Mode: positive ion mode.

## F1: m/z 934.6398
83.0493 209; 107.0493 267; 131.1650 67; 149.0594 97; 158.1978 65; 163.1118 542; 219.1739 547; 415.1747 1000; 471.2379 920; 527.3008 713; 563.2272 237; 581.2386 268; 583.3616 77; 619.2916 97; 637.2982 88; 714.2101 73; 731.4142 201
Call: Likely CC(C)(C)c1cc(CCC(=O)OCC(CO)(COC(=O)CCc2cc(C(C)(C)C)c(O)c(C(C)(C)C)c2)COC(=O)CCc2cc(C(C)(C)C)c(O)c(C(C)(C)C)c2)cc(C(C)(C)C)c1O (C56H84O10, [M+NH4]+). Retention 6.0 min.
Peak assignments: 83.0493 = C5H7O+; 107.0493 = C7H7O+ hydroxybenzyl; 149.0594 = C9H9O2+; 163.1118 = C11H15O+; 219.1739 = C15H23O+; 415.1747 = C23H27O7+; 471.2379 = C27H35O7+; 527.3008 = C31H43O7+; 581.2386 = C32H37O10+; 583.3616 = C35H51O7+; 637.2982 = C36H45O10+
Ranked candidates for C56H84O10 [M+NH4]+: CC(C)(C)c1cc(CCC(=O)OCC(CO)(COC(=O)CCc2cc(C(C)(C)C)c(O)c(C(C)(C)C)c2)COC(=O)CCc2cc(C(C)(C)C)c(O)c(C(C)(C)C)c2)cc(C(C)(C)C)c1O (73%); not listed (27%)

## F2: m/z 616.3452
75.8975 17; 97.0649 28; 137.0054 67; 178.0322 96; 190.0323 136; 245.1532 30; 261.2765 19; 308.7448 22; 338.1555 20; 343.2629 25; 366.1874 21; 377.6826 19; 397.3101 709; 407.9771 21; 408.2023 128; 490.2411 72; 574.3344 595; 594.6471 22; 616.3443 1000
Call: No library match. Ranked ion formulas (unconfirmed): C32H51NNaO9+ (score 0.32, explains 77%). Losses from the precursor: C2H2O to 574.3344. Retention 5.7 min.

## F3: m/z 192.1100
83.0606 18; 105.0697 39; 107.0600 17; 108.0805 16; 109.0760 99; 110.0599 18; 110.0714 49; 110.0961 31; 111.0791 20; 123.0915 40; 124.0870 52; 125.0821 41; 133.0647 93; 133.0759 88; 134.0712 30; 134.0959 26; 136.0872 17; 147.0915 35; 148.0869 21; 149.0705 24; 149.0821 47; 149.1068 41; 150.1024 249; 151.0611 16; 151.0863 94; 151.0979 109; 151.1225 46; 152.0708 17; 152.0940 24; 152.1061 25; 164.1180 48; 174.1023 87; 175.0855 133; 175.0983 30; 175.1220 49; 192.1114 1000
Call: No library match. No formula scored well. By mass alone: 150.1024 C8H12N3+, 123.0915 C7H11N2+, 110.0961 C7H12N+, 109.0760 C6H9N2+, 108.0805 C7H10N+, 83.0606 C4H7N2+. Retention 7.7 min.

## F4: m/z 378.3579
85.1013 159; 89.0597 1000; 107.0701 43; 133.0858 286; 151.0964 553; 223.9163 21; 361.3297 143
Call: [M+NH4]+ of C21H44O4; a weak lead is 2-[2-(2-pentadecoxyethoxy)ethoxy]ethanol, CCCCCCCCCCCCCCCOCCOCCOCCO or something close to it. Class: Organooxygen compounds. Retention 5.8 min.
Peak assignments: 85.1013 = C6H13+; 107.0701 = C4H11O3+; 151.0964 = C6H15O4+; 361.3297 = C21H45O4+ (loss of NH3)
Ranked candidates for C21H44O4 [M+NH4]+: 2-[2-(2-pentadecoxyethoxy)ethoxy]ethanol, CCCCCCCCCCCCCCCOCCOCCOCCO (66%); not listed (34%)

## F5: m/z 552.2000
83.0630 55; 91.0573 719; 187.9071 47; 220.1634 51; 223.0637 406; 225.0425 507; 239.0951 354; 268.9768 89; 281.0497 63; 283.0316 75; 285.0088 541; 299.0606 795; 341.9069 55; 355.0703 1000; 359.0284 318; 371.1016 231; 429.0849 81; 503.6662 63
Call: Reads as siloxane background ion. Retention 6.1 min.

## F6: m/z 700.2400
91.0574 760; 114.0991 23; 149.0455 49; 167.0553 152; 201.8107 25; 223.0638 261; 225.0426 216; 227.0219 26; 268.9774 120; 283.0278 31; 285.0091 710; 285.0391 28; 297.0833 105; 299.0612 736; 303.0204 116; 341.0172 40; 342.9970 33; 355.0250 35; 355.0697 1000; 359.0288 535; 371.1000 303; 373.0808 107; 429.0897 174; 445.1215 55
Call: Reads as siloxane background ion. Retention 6.9 min.

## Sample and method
Species: Pseudomonas
Instrument: Q Exactive
Study design: Bioactivity-guided fractionation of a crude Pseudomonas extract. The extract was separated by solid-phase extraction steps and numbered fractions, which were analysed by LC-MS/MS.
Fraction: 9
Project: Fractions Pseudomonas
